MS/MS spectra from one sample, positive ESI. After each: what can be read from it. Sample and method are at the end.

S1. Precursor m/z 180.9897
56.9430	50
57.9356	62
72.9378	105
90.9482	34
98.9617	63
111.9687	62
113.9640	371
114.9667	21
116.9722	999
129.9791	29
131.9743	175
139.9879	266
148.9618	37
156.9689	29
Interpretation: Reads as inorganic or metal-containing ion. Retention 851 s.

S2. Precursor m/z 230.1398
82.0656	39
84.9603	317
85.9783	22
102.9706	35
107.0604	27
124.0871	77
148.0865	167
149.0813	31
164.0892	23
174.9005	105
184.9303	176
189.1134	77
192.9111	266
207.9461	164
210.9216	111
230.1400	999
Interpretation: Tentative composition C12H16N5+. This spectrum alone may not be enough to confirm it. Retention 855 s.

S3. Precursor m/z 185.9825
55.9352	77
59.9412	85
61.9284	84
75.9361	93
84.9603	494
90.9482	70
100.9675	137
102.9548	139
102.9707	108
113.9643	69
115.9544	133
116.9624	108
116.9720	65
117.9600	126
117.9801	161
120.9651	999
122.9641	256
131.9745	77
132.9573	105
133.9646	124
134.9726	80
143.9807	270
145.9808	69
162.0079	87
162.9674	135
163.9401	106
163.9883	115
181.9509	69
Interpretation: Reads as inorganic or metal-containing ion. Retention 856 s.

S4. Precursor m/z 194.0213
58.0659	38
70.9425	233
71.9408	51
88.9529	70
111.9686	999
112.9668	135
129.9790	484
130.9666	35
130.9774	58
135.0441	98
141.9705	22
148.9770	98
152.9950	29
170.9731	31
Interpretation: Reads as inorganic or metal-containing ion. Retention 857 s.

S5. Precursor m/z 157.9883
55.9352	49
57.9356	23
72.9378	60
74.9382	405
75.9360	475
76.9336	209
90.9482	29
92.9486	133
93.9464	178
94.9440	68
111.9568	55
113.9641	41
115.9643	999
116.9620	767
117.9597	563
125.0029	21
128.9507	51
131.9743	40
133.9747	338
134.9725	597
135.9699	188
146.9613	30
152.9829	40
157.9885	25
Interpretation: Reads as inorganic or metal-containing ion. Retention 859 s.

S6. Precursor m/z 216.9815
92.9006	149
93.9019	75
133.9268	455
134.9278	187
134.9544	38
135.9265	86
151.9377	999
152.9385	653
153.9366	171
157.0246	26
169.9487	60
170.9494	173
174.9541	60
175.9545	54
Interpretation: Reads as inorganic or metal-containing ion. Retention 862 s.

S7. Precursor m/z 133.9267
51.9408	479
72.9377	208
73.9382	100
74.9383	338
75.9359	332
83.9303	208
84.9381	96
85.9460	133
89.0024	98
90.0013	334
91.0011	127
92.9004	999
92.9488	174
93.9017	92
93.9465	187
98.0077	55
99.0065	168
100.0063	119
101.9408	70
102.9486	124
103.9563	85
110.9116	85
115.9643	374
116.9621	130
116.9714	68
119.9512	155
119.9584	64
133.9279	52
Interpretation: Reads as inorganic or metal-containing ion. Retention 866 s.

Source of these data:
Acquired on: Q Exactive
Method: C18 RP UHPLC, Q Exactive, positive mode
Run type: blank
Data set: Lab Serum Samples 11122019
